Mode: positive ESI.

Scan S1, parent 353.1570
81.0698,"2" <C6H9+>; 93.0672,"3"; 105.0681,"3"; 109.0999,"2" <C8H13+>; 119.0841,"2" <C9H11+>; 133.0997,"1"; 135.1124,"1"; 137.0583,"1" <C8H9O2+>; 147.0736,"1"; 147.1153,"2" <C11H15+>; 151.1107,"13" <C10H15O+>; 156.9971,"2"; 175.1096,"10" <C10H16NaO+ loss of C6H10O6>; 176.1181,"2"; 184.0976,"1"; 185.0257,"3"; 199.1475,"2" <C15H19+ loss of CH7NaO7>; 211.1352,"5"; 233.1132,"7" <C12H18NaO3+ loss of C4H8O4>; 234.1161,"3"; 235.0716,"1"; 235.1336,"32"; 293.1344,"29" <C14H22NaO5+ loss of C2H4O2>; 294.1378,"7"; 295.1542,"4"; 351.1353,"1"; 351.2115,"2"; 353.1567,"100" <C16H26NaO7+ (precursor)>
Which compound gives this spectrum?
Composition C16H26NaO7+; not identified further. RT 198 s.

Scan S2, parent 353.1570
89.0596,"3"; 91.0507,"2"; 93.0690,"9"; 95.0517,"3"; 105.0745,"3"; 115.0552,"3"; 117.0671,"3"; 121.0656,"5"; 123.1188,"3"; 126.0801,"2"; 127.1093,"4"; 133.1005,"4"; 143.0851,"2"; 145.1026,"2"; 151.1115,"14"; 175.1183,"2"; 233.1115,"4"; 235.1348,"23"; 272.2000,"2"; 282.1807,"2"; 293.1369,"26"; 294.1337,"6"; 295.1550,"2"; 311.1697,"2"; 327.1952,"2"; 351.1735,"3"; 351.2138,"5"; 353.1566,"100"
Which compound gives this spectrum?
Best ion formula, uncertain: C16H26NaO7+. RT 199 s.

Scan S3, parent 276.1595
77.0416,"3"; 79.0545,"3" <C6H7+ loss of C10H15NO3>; 79.0942,"3"; 86.0958,"12" <C5H12N+ loss of C11H10O3>; 87.0435,"26" <C4H7O2+ loss of C12H15NO>; 87.0832,"3"; 110.0978,"3"; 112.0752,"6" <C6H10NO+ loss of C10H12O2>; 123.0442,"41" <C7H7O2+ loss of C9H15NO>; 124.0468,"5"; 124.0744,"5" <C7H10NO+ loss of C9H12O2>; 125.0985,"3"; 137.9783,"2"; 138.0918,"17" <C8H12NO+ loss of C8H10O2>; 139.0930,"4"; 150.1075,"4"; 152.1063,"5" <C9H14NO+ loss of C7H8O2>; 153.1153,"7"; 154.1217,"5" <C9H16NO+ loss of C7H6O2>; 160.0735,"2"; 166.0847,"3" <C9H12NO2+ loss of C7H10O>; 188.1523,"3"; 195.0926,"3"; 200.0617,"3"; 214.1827,"5"; 215.1160,"3"; 243.8998,"3"; 276.1591,"100" <C16H22NO3+ (precursor)>
Identity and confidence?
Likely formula C16H21NO3 ([M+H]+, ion C16H22NO3+). RT 183 s.

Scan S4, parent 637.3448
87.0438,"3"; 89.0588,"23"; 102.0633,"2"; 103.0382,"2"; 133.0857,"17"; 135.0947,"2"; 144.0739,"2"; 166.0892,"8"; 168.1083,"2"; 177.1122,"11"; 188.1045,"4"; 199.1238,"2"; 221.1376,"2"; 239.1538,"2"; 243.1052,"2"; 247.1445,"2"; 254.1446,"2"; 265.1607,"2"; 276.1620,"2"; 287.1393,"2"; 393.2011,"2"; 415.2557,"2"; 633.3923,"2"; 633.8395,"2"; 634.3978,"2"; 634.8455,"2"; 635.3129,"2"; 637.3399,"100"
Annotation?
Fragments with one fitting formula: 133.0857 C6H13O3+, 103.0382 C4H7O3+, 89.0588 C4H9O2+, 87.0438 C4H7O2+. Often a marker: 133.0857 (polyethylene glycol unit), 89.0588 (polyethylene glycol unit); isomers are possible. No confident formula. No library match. RT 178 s.

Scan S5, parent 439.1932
91.0545,"1" <C7H7+>; 96.0877,"2"; 97.0649,"2" <C6H9O+>; 105.0697,"2" <C8H9+>; 117.0685,"2" <C9H9+>; 119.0833,"3"; 120.0883,"3"; 123.0696,"1"; 131.0860,"2"; 132.0900,"1"; 134.1027,"2"; 175.1099,"1"; 177.1250,"1" <C10H18NaO+>; 178.0837,"1"; 178.1333,"2"; 199.1391,"2"; 235.1324,"2" <C14H19O3+>; 297.1690,"1" <C16H25O5+ loss of C4H7NaO4>; 317.1422,"1"; 319.1476,"3"; 321.1343,"1"; 377.1592,"4"; 379.1733,"21" <C20H27O7+ loss of H5NaO2>; 380.1765,"3"; 437.1800,"7"; 437.2357,"8"; 437.2884,"2"; 439.1928,"100" <C20H32NaO9+ (precursor)>
What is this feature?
Best ion formula, uncertain: C20H32NaO9+. RT 201 s.

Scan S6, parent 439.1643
144.9504,"19"; 145.9549,"8"; 146.9474,"26"; 153.0699,"8" <C12H9+>; 165.0695,"5" <C13H9+>; 169.0544,"8"; 178.0701,"6"; 179.0715,"6"; 180.0804,"24" <C13H10N+>; 190.0647,"17" <C14H8N+>; 191.0682,"5"; 192.0766,"11" <C9H10N3O2+>; 205.0776,"17" <C13H14Cl+>; 206.0840,"18"; 207.0916,"100" <C14H11N2+>; 208.0957,"17"; 223.0853,"5" <C14H11N2O+>; 231.1117,"5"; 235.0963,"18" <C14H11N4+>; 339.1598,"6"; 375.1377,"27"; 376.1416,"5"; 377.1332,"6"; 403.1429,"23" <C22H20ClN6+ loss of 2 H2O>; 404.1453,"5"; 421.1534,"10" <C22H22ClN6O+ loss of H2O>; 437.0738,"6"; 437.2350,"14"
Best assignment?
Likely formula C22H23ClN6O2 ([M+H]+, ion C22H24ClN6O2+). Class: Azoles. RT 185 s.
Chance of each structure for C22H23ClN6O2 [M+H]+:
  CC(O)CCc1nc(Cl)c(CO)n1Cc1ccc(-c2ccccc2-c2nn[nH]n2)cc1, p=0.19
  CCCC(O)c1nc(Cl)c(CO)n1Cc1ccc(-c2ccccc2-c2nn[nH]n2)cc1, p=0.15
  other, p=0.66

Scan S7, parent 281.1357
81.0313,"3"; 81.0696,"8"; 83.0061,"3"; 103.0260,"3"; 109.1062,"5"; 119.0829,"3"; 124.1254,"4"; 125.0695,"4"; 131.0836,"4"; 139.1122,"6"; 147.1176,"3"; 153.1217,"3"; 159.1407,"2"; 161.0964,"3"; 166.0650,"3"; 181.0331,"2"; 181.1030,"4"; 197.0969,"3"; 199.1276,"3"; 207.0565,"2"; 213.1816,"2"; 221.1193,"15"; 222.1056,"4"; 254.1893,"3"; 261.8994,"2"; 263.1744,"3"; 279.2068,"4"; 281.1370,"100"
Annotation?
Precursor loses C6H10O5 to 119.0829. Fragments with one fitting formula: 81.0696 C6H9+. No confident formula. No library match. RT 192 s.

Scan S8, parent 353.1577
89.0588,"4" <C4H9O2+>; 93.0675,"5"; 95.0493,"5" <C6H7O+>; 107.0841,"5" <C8H11+>; 119.0817,"4"; 131.0840,"3"; 143.0849,"3" <C11H11+>; 151.1111,"13" <C10H15O+>; 157.1005,"4" <C12H13+ loss of C4H13NaO7>; 169.1003,"4" <C13H13+ loss of C3H13NaO7>; 175.1112,"9" <C12H15O+ loss of C4H11NaO6>; 196.1247,"4" <C15H16+•>; 211.1416,"4"; 214.0522,"3"; 215.0728,"3"; 222.0906,"3"; 233.1106,"9"; 235.1289,"8" <C12H20NaO3+ loss of C4H6O4>; 272.1717,"4"; 277.0971,"3"; 293.0880,"3"; 293.1329,"38"; 297.1730,"3"; 306.2031,"3"; 335.2408,"4"; 351.1801,"4"; 351.2151,"7"; 353.1574,"100" <C16H26NaO7+ (precursor)>
Identity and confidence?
Best ion formula, uncertain: C16H26NaO7+. This scan alone may not settle the call. RT 200 s.

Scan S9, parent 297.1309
81.0683,"2"; 83.0102,"1" <C2H4NaO2+>; 91.0527,"1"; 93.0699,"1"; 95.0849,"10" <C7H11+>; 96.0880,"1"; 113.0967,"1"; 135.1178,"1"; 145.0168,"1"; 153.1269,"5" <C10H17O+ loss of C3H5NaO5>; 155.1061,"5" <C9H15O2+ loss of C4H7NaO4>; 159.1169,"2" <C12H15+ loss of CH7NaO6>; 163.0281,"1"; 175.1103,"1"; 181.0398,"1"; 196.0863,"2"; 207.0529,"1"; 215.1265,"6" <C11H19O4+ loss of C2H3NaO2>; 233.0702,"1"; 235.1284,"7"; 236.1340,"1"; 237.1096,"17" <C11H18NaO4+ loss of C2H4O2>; 238.1129,"2"; 251.0789,"1"; 255.1248,"1"; 295.1513,"28"; 295.1986,"1"; 297.1303,"100" <C13H22NaO6+ (precursor)>
Best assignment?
Likely formula C13H22O6 ([M+Na]+, ion C13H22NaO6+). Class: Carboxylic acids and derivatives. RT 201 s.
Chance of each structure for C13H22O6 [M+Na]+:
  2,2-bis(acetyloxymethyl)pentyl acetate, CCCC(COC(C)=O)(COC(C)=O)COC(C)=O, p=0.24
  CCCCC(OC(C)=O)C(COC(C)=O)OC(C)=O (in silico), p=0.04
  4,7-diacetyloxyheptyl acetate, CC(=O)OCCCC(CCCOC(C)=O)OC(C)=O, p=0.04
  (3,5-diacetyloxy-2,4-dimethylpentyl) acetate, CC(=O)OCC(C)C(OC(C)=O)C(C)COC(C)=O, p=0.03
  other, p=0.65

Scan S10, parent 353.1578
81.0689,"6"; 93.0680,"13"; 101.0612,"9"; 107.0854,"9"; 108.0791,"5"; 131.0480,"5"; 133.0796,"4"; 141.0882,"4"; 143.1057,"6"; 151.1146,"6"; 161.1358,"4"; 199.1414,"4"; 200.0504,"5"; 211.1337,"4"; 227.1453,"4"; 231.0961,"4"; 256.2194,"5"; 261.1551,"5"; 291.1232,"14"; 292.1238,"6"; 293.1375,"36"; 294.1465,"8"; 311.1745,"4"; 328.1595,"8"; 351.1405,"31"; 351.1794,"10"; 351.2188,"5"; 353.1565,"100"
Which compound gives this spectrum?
Best ion formula, uncertain: C16H26NaO7+. This scan alone may not settle the call. RT 191 s.

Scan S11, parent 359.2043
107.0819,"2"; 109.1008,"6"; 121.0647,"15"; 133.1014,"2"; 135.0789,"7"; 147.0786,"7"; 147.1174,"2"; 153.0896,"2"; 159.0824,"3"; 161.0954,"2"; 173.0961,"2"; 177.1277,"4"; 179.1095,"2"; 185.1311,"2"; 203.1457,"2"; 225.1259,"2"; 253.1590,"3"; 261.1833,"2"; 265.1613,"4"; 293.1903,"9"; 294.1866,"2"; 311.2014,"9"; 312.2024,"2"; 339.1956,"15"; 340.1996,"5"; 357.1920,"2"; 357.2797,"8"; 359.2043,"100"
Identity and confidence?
Best ion formula, uncertain: C22H31O2S+. RT 193 s.

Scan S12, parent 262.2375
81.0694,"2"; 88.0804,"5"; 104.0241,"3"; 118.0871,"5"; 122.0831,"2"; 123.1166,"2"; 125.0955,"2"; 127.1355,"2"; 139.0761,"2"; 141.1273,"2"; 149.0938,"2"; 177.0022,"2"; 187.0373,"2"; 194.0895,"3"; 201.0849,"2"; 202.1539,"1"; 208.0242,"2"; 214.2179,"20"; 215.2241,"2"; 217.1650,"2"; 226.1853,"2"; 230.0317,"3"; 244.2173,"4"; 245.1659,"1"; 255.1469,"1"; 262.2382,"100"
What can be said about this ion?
No confident formula. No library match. RT 194 s.

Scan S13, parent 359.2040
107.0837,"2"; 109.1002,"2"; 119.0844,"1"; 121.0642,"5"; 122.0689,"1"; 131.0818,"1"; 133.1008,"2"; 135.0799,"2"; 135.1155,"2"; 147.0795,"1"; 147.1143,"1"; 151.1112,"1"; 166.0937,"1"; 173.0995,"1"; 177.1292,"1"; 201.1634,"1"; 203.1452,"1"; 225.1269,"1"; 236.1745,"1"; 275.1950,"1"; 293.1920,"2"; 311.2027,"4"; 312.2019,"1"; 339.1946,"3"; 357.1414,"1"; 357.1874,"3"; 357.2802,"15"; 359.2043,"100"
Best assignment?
Best ion formula, uncertain: C22H31O2S+. RT 192 s.

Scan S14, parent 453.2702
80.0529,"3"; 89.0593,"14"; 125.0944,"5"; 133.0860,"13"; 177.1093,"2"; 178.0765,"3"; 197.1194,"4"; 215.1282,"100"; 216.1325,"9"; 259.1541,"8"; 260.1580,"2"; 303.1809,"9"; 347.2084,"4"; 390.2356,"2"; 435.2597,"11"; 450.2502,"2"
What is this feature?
Best ion formula, uncertain: C21H41O10+. This scan alone may not settle the call. RT 179 s.

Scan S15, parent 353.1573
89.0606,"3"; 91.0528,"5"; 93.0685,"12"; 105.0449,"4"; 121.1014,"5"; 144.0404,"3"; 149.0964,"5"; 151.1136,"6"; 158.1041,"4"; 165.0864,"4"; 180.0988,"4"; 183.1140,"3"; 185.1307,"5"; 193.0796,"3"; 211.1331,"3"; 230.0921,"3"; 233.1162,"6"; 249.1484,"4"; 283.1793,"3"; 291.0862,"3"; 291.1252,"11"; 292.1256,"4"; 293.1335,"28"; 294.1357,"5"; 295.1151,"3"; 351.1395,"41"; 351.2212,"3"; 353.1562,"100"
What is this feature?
Best ion formula, uncertain: C16H26NaO7+. RT 190 s.

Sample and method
Species: Homo sapiens
MS platform: maXis
Extract: 90% ethanol-water
Material: feces (swab extract)
Study: AMG Veg 500 09222016
